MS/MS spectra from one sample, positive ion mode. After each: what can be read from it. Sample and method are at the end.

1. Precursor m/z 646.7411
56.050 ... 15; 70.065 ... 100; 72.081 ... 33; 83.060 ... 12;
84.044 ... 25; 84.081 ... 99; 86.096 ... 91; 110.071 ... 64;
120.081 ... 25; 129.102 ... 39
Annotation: Small ions: 129.102 C6H13N2O+, 120.081 C8H10N+, 110.071 C5H8N3+, 86.096 C5H12N+, 84.081 C5H10N+, 84.044 C4H6NO+, 83.060 C4H7N2+, 72.081 C4H10N+, 70.065 C4H8N+, 56.050 C3H6N+. Commonly read as 120.081 (phenylalanine immonium), 110.071 (histidine immonium), 86.096 (leucine or isoleucine immonium), though other structures fit. tR 6.0 min.

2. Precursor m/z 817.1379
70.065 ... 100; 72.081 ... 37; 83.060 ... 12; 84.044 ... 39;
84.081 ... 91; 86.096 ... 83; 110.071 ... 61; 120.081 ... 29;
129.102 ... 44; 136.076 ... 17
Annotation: Small ions: 136.076 C8H10NO+, 129.102 C6H13N2O+, 120.081 C8H10N+, 110.071 C5H8N3+, 86.096 C5H12N+, 84.081 C5H10N+, 84.044 C4H6NO+, 83.060 C4H7N2+, 72.081 C4H10N+, 70.065 C4H8N+. Commonly read as 136.076 (tyrosine immonium), 120.081 (phenylalanine immonium), 110.071 (histidine immonium), though other structures fit. tR 6.0 min.

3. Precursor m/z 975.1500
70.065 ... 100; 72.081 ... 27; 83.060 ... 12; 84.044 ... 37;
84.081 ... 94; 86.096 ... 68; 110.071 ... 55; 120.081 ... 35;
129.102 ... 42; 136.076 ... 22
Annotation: Small ions: 136.076 C8H10NO+, 129.102 C6H13N2O+, 120.081 C8H10N+, 110.071 C5H8N3+, 86.096 C5H12N+, 84.081 C5H10N+, 84.044 C4H6NO+, 83.060 C4H7N2+, 72.081 C4H10N+, 70.065 C4H8N+. Commonly read as 136.076 (tyrosine immonium), 120.081 (phenylalanine immonium), 110.071 (histidine immonium), though other structures fit. tR 6.0 min.

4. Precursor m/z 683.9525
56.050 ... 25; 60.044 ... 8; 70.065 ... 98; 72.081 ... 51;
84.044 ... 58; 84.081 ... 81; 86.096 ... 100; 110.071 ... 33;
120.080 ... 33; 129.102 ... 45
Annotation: Small ions: 129.102 C6H13N2O+, 120.080 C8H10N+, 110.071 C5H8N3+, 86.096 C5H12N+, 84.081 C5H10N+, 84.044 C4H6NO+, 72.081 C4H10N+, 70.065 C4H8N+, 60.044 C2H6NO+, 56.050 C3H6N+. Commonly read as 120.080 (phenylalanine immonium), 110.071 (histidine immonium), 86.096 (leucine or isoleucine immonium), though other structures fit. tR 5.9 min.

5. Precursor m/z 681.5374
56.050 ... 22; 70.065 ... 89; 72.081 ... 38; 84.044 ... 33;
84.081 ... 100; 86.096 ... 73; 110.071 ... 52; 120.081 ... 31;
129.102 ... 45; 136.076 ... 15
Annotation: Small ions: 136.076 C8H10NO+, 129.102 C6H13N2O+, 120.081 C8H10N+, 110.071 C5H8N3+, 86.096 C5H12N+, 84.081 C5H10N+, 84.044 C4H6NO+, 72.081 C4H10N+, 70.065 C4H8N+, 56.050 C3H6N+. Commonly read as 120.081 (phenylalanine immonium), 110.071 (histidine immonium), 86.096 (leucine or isoleucine immonium), though other structures fit. tR 6.1 min.

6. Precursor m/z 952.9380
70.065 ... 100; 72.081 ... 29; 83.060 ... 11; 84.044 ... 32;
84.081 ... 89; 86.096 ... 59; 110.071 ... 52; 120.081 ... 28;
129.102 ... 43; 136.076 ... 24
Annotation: Small ions: 136.076 C8H10NO+, 129.102 C6H13N2O+, 120.081 C8H10N+, 110.071 C5H8N3+, 86.096 C5H12N+, 84.081 C5H10N+, 84.044 C4H6NO+, 83.060 C4H7N2+, 72.081 C4H10N+, 70.065 C4H8N+. Commonly read as 136.076 (tyrosine immonium), 120.081 (phenylalanine immonium), 110.071 (histidine immonium), though other structures fit. tR 6.1 min.

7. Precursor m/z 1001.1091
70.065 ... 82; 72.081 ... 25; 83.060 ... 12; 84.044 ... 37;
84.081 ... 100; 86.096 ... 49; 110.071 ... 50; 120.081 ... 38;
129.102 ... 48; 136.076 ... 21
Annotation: Small ions: 136.076 C8H10NO+, 129.102 C6H13N2O+, 120.081 C8H10N+, 110.071 C5H8N3+, 86.096 C5H12N+, 84.081 C5H10N+, 84.044 C4H6NO+, 83.060 C4H7N2+, 72.081 C4H10N+, 70.065 C4H8N+. Commonly read as 136.076 (tyrosine immonium), 120.081 (phenylalanine immonium), 110.071 (histidine immonium), though other structures fit. tR 6.1 min.

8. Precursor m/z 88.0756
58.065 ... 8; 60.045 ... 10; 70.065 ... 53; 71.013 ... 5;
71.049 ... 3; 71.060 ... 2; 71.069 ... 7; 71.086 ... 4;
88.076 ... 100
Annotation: C4H10NO+; most likely C4H9NO as [M+H]+. No structure assigned. A better scan would help confirm this. (p = 0.91). tR 5.5 min.
Candidates for C4H9NO [M+H]+, with the chance of each: 2-(1-Aziridinyl)ethanol, OCCN1CC1: 0.08; pyrrolidin-3-ol, OC1CCNC1: 0.04; other: 0.88
Fragment ions: 88.076: precursor; 71.049: C4H7O+ loss of NH3; 70.065: C4H8N+ loss of H2O; 60.045: C2H6NO+ loss of C2H4; 58.065: C3H8N+ loss of CH2O

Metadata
Species: Mus musculus
Acquired on: Q Exactive
Distance from anus: 25 cm
Setting: jejunum
Time: 89 days post infection
Method: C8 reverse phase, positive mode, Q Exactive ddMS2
Treatment: Trypanosoma cruzi infection
Health: Chagas disease
Material: small intestine tissue
Dataset: Mice GIMap Small-Intestine Positive
